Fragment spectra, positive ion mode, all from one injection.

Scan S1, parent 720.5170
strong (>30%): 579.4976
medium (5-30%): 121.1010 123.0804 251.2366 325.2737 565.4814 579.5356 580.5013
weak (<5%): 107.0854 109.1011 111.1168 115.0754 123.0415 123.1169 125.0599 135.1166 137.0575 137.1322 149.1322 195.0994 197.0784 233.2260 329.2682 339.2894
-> Best ion formula, uncertain: C38H75NO9P+. Confidence 0.58. RT = 483 s.
Annotated peaks: 579.5356 C37H71O4+ | 579.4976 C36H67O5+ | 565.4814 C35H65O5+ | 325.2737 C20H37O3+ | 251.2366 C17H31O+ | 135.1166 C10H15+ | 123.0804 C8H11O+ | 121.1010 C9H13+ | 109.1011 C8H13+

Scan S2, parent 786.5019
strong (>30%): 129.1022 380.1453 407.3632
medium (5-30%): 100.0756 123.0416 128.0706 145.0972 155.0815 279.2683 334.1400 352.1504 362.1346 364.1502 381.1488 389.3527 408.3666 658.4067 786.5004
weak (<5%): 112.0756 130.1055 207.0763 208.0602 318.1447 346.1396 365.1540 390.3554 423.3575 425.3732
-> Likely formula C42H67N5O9 ([M+H]+, ion C42H68N5O9+). A better scan would help confirm this. Confidence 0.73. RT = 501 s.
Annotated peaks: 786.5004 C42H68N5O9+ (precursor) | 423.3575 C25H47N2O3+ | 407.3632 C25H47N2O2+ | 389.3527 C25H45N2O+ | 364.1502 C17H22N3O6+ | 362.1346 C17H20N3O6+ | 352.1504 C16H22N3O6+ | 334.1400 C16H20N3O5+ | 279.2683 C19H35O+ | 155.0815 C7H11N2O2+ | 145.0972 C6H13N2O2+ | 129.1022 C6H13N2O+ | 128.0706 C6H10NO2+ | 100.0756 C5H10NO+

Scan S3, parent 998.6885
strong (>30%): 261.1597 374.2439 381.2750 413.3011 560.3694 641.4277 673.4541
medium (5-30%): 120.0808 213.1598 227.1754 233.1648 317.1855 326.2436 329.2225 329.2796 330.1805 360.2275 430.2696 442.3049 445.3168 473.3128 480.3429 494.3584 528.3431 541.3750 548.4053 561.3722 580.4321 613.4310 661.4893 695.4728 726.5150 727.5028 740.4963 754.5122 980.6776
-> Mass differences fit H2O to 980.6776. Fragments with one fitting formula: 120.0808 C8H10N+. Often a marker: 120.0808 (phenylalanine immonium); isomers are possible. RT = 526 s

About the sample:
Sample origin: Streptomyces sp.
Instrument: Q Exactive
Sample: medium: ISP-2 agar; material: culture extract; method: C18 reversed phase, positive mode DDA, Q Exactive; time: 14 days; extract: methanol
Project: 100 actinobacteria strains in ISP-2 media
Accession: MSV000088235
